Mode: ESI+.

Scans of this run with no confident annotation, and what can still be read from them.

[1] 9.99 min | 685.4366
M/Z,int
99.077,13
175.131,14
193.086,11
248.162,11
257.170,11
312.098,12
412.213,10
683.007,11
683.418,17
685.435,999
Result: The ion is C42H63NaO4P+. Another ion of the same compound would help confirm this.

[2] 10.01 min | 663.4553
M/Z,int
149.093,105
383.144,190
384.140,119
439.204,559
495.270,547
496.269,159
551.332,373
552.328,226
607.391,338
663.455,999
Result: The ion is C42H64O4P+.

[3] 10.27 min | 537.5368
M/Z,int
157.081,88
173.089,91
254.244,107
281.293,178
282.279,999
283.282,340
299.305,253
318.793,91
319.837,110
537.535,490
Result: Likely formula C34H68N2O2 ([M+H]+, ion C34H69N2O2+). This scan alone may not settle the call. Estimated probability 0.74.
Chance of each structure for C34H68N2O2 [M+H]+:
- N-[2-(hexadecanoylamino)ethyl]hexadecanamide, CCCCCCCCCCCCCCCC(=O)NCCNC(=O)CCCCCCCCCCCCCCC 0.31
- 2-hexyl-N-[2-(2-hexyldecanoylamino)ethyl]decanamide, CCCCCCCCC(CCCCCC)C(=O)NCCNC(=O)C(CCCCCC)CCCCCCCC 0.04
- other 0.65
Fragment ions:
- 537.535 = C34H69N2O2+ precursor
- 299.305 = C18H39N2O+
- 282.279 = C18H36NO+
- 281.293 = C18H37N2+

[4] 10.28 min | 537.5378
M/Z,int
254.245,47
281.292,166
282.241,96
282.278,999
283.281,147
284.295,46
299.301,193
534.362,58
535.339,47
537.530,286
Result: Tentatively N-[2-(hexadecanoylamino)ethyl]hexadecanamide, CCCCCCCCCCCCCCCC(=O)NCCNC(=O)CCCCCCCCCCCCCCC or a related isomer (C34H68N2O2, [M+H]+). Class: Fatty Acyls. Estimated probability 0.67.
Chance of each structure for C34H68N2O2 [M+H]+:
- N-[2-(hexadecanoylamino)ethyl]hexadecanamide, CCCCCCCCCCCCCCCC(=O)NCCNC(=O)CCCCCCCCCCCCCCC 0.67
- other 0.33
Fragment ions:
- 537.530 = C34H69N2O2+ precursor
- 284.295 = C18H38NO+
- 282.278 = C18H36NO+
- 282.241 = C17H32NO2+

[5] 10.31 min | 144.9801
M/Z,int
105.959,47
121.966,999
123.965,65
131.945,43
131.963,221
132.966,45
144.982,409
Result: Reads as inorganic or metal-containing ion. Estimated probability 0.80.

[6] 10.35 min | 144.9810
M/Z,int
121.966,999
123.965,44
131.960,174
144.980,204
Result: Reads as inorganic or metal-containing ion. Estimated probability 0.80.

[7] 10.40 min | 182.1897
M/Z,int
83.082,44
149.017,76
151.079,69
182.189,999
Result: Best ion formula, uncertain: C12H24N+.
